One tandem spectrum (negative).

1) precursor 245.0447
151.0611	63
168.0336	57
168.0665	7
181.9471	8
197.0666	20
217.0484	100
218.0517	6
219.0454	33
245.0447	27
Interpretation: Fragments with one fitting formula: 168.0665 C8H10NO3-, 151.0611 C5H11O5-. No formula scored well. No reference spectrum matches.
